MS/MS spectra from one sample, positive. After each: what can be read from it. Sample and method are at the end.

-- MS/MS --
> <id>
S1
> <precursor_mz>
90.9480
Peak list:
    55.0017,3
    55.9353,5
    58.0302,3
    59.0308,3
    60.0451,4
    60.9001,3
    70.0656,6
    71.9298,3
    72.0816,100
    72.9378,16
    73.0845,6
Neutral losses: H2O to 72.9378. It comes off at 1764 s. CE 30.

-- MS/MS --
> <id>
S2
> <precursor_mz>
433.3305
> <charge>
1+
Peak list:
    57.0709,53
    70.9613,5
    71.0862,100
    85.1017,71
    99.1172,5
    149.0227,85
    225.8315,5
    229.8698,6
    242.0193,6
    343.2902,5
Ion formula probably C27H45O4+. This spectrum alone may not be enough to confirm it. It comes off at 1764 s. CE 30.
Fragment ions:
- 99.1172 C7H15+
- 85.1017 C6H13+
- 71.0862 C5H11+
- 57.0709 C4H9+

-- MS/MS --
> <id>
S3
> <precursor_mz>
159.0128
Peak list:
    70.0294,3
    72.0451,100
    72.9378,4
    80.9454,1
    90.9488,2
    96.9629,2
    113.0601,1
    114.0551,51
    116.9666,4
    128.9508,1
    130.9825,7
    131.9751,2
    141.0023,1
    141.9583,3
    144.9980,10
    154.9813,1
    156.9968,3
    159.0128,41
Reads as inorganic or metal-containing ion. This scan alone may not settle the call. It comes off at 1765 s. CE 30.

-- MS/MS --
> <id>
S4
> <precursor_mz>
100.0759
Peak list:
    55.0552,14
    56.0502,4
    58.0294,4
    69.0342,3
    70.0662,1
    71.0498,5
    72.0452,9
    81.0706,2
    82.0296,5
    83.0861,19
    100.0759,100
Ion formula probably C5H10NO+. It comes off at 1765 s. CE 30.
Fragment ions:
- 100.0759 C5H10NO+ (precursor)
- 72.0452 C3H6NO+ (loss of C2H4)
- 71.0498 C4H7O+ (loss of CH3N)
- 70.0662 C4H8N+ (loss of CH2O)
- 69.0342 C4H5O+ (loss of CH5N)
- 58.0294 C2H4NO+ (loss of C3H6)
- 56.0502 C3H6N+ (loss of C2H4O)
- 55.0552 C4H7+ (loss of CH3NO)

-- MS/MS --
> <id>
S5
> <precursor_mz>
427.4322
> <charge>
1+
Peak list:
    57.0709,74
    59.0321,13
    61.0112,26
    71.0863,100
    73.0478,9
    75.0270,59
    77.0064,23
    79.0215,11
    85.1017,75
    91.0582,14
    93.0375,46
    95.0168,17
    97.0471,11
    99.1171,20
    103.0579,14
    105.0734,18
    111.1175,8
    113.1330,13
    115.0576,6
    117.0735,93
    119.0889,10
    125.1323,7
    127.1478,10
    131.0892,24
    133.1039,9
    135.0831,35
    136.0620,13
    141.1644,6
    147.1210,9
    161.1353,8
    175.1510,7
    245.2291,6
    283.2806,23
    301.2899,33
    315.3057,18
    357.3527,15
Small ions: 141.1644 C10H21+, 136.0620 C5H6N5+, 113.1330 C8H17+, 111.1175 C8H15+, 99.1171 C7H15+, 85.1017 C6H13+, 71.0863 C5H11+. It comes off at 1766 s. CE 30.

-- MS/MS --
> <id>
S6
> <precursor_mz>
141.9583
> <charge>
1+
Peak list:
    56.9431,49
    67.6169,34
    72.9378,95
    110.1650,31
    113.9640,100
Reads as inorganic or metal-containing ion. This scan alone may not settle the call. It comes off at 1766 s. CE 30.

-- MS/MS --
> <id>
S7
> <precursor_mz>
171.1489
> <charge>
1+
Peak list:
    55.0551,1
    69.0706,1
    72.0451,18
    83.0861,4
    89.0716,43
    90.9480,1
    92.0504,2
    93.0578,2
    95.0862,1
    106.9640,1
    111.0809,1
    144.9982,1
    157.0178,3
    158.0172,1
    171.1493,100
Tentatively 3-Cyclohexyl-1,1-dimethylurea, CN(C)C(=O)NC1CCCCC1 (C9H18N2O, [M+H]+). It comes off at 1767 s. CE 30.
Fragment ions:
- 171.1493 C9H19N2O+ (precursor)
- 92.0504 C6H6N+ (loss of C3H13NO)
- 89.0716 C3H9N2O+ (loss of C6H10)
- 83.0861 C6H11+ (loss of C3H8N2O)
- 72.0451 C3H6NO+ (loss of C6H13N)
Candidates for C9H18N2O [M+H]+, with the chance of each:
- 3-Cyclohexyl-1,1-dimethylurea, CN(C)C(=O)NC1CCCCC1 0.66
- something else 0.34

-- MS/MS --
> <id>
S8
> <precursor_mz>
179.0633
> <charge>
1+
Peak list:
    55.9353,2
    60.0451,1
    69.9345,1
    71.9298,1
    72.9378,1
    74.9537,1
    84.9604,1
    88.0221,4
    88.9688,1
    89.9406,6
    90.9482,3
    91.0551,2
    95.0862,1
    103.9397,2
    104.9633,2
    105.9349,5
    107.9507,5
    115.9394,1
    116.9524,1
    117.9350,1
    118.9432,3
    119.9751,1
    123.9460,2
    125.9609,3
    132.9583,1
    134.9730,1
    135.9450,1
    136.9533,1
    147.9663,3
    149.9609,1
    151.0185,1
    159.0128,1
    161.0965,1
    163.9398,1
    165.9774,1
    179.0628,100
Reads as inorganic or metal-containing ion. It comes off at 1767 s. CE 30.

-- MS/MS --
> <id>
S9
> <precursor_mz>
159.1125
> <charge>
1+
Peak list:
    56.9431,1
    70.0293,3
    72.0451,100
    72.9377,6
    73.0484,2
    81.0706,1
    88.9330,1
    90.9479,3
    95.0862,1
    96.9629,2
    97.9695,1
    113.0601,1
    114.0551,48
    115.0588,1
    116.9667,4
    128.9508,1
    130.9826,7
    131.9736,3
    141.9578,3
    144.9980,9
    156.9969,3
Tentatively N,N-dimethylmorpholine-4-carboxamide, CN(C)C(=O)N1CCOCC1 or a related isomer (C7H14N2O2, [M+H]+). It comes off at 1767 s. CE 30.
Fragment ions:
- 114.0551 C5H8NO2+ (loss of C2H7N)
- 72.0451 C3H6NO+ (loss of C4H9NO)
Candidates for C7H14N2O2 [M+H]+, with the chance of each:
- N,N-dimethylmorpholine-4-carboxamide, CN(C)C(=O)N1CCOCC1 0.48
- something else 0.52

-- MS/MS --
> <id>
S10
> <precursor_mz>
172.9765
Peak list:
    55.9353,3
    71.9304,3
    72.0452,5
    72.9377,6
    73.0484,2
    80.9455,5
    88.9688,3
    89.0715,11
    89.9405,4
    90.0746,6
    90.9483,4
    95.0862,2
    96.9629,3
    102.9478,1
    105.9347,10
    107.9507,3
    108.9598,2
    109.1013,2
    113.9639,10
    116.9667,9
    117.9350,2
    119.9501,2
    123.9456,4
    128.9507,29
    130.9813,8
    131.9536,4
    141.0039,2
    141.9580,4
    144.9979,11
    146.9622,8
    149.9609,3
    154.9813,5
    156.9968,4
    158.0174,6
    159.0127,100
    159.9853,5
Reads as inorganic or metal-containing ion. It comes off at 1767 s. CE 30.

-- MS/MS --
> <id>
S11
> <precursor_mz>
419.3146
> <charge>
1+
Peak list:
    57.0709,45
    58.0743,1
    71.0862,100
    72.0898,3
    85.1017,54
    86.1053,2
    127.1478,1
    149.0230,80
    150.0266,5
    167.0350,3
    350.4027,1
Small ions: 85.1017 C6H13+, 71.0862 C5H11+. It comes off at 1768 s. CE 30.

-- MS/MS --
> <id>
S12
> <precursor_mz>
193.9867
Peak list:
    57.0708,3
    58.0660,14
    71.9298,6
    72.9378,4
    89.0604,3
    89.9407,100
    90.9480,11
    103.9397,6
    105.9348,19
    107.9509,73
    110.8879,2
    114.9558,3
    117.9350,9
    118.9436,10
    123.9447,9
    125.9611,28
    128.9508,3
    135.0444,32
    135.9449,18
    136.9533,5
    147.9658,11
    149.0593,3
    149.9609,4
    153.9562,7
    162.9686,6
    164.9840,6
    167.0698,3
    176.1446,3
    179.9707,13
Reads as inorganic or metal-containing ion. It comes off at 1768 s. CE 30.

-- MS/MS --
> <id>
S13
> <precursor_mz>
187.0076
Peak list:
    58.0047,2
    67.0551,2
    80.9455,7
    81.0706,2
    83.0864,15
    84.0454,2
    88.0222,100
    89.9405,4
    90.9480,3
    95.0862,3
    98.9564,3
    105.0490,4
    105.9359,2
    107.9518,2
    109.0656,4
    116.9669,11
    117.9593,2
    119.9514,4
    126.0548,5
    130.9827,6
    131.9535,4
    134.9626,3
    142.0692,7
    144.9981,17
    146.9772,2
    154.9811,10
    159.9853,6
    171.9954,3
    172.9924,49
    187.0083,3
Unknown. The spectrum may be mixed. It comes off at 1768 s. CE 30.

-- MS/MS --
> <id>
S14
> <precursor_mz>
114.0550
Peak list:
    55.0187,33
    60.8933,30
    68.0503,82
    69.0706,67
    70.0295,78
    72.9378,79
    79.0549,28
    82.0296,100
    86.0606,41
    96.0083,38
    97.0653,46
Ion formula probably C5H8NO2+. May be an in-source fragment. It comes off at 1768 s. CE 30.
Fragment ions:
- 86.0606 C4H8NO+ (loss of CO)
- 82.0296 C4H4NO+ (loss of CH4O)
- 70.0295 C3H4NO+ (loss of C2H4O)
- 68.0503 C4H6N+ (loss of CH2O2)
- 55.0187 C3H3O+ (loss of C2H5NO)

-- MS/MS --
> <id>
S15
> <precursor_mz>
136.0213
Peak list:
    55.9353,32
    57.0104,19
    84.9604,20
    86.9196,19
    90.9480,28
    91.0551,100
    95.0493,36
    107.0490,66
Reads as inorganic or metal-containing ion. This scan alone may not settle the call. It comes off at 1768 s. CE 30.

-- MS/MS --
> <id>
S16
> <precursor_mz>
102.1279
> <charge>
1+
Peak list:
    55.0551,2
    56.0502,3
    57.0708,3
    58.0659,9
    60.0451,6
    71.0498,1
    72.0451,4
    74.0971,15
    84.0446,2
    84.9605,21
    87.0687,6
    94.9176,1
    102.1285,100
Ion formula probably C6H16N+. It comes off at 1769 s. CE 30.

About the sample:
Sample origin: Homo sapiens
Mass spectrometer: Agilent 6545 QTOF
Preparation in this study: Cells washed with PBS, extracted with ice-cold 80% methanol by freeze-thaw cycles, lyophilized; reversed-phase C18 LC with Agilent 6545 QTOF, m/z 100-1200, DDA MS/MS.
Extract: 80% methanol
Material: breast cancer cells
Genotype: KDM2B knockdown (shKDM2B)
Strain: MDA-MB-231
This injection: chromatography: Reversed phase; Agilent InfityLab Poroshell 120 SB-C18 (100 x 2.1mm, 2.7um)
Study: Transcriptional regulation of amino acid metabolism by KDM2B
